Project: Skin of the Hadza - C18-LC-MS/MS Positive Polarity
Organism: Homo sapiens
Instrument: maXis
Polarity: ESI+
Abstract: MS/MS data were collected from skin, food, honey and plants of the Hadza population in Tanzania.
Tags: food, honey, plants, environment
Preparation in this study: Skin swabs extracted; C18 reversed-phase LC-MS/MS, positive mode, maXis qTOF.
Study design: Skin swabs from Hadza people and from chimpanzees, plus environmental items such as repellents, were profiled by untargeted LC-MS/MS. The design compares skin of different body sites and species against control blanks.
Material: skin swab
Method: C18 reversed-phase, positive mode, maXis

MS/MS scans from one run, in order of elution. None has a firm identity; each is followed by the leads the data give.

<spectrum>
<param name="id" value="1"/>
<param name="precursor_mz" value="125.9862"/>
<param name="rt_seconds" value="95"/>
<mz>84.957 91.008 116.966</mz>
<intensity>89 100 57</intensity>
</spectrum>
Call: Likely inorganic or metal-containing ion. This scan alone may not settle the call. Confidence 0.52.

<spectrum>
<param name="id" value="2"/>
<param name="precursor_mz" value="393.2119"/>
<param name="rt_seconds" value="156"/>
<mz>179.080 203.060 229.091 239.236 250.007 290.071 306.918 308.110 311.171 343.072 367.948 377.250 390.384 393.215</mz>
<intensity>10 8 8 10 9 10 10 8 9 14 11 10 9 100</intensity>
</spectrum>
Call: The ion is C16H34NaO9+. Another ion of the same compound would help confirm this.

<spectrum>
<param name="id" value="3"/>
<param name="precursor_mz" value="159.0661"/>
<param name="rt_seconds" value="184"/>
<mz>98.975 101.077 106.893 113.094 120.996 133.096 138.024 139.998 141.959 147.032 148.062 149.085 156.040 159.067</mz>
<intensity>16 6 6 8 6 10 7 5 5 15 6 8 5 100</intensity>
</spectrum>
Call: Ion formula probably C7H11O4+. This scan alone may not settle the call.

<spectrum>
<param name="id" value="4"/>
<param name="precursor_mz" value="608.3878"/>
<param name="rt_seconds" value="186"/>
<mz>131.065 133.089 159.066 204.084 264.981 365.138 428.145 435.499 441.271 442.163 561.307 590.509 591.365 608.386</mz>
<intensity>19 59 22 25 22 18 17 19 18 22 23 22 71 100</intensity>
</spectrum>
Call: Ion formula probably C26H58NO14+.

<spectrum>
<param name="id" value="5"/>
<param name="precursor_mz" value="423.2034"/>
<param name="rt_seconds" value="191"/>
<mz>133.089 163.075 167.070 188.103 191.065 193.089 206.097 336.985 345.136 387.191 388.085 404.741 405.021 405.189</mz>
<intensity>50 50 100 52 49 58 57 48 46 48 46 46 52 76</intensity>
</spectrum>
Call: Ion formula probably C22H31O8+. Some main peaks are unassigned, so the spectrum may be mixed.

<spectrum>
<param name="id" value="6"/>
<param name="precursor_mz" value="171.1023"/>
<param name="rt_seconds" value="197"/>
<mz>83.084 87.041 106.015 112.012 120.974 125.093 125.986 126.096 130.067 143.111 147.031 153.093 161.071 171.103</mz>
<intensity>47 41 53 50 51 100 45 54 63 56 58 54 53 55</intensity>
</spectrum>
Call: C9H15O3+; most likely C9H14O3 as [M+H]+. No structure assigned. Some main peaks are unassigned, so the spectrum may be mixed.

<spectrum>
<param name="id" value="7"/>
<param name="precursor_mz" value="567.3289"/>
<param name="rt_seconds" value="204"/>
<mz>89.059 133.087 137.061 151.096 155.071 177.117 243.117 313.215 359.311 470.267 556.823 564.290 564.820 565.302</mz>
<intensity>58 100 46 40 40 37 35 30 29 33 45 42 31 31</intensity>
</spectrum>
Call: Low-mass fragments fit 89.059 C4H9O2+. Often a marker: 89.059 (polyethylene glycol unit); isomers are possible. No formula scored well. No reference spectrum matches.

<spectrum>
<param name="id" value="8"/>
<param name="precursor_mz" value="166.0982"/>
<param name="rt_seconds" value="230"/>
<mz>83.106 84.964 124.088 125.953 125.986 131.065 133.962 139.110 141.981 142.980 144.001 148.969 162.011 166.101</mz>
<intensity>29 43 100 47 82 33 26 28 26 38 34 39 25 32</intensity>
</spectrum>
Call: Ion formula probably C8H12N3O+. This spectrum alone may not be enough to confirm it. Some main peaks are unassigned, so the spectrum may be mixed.
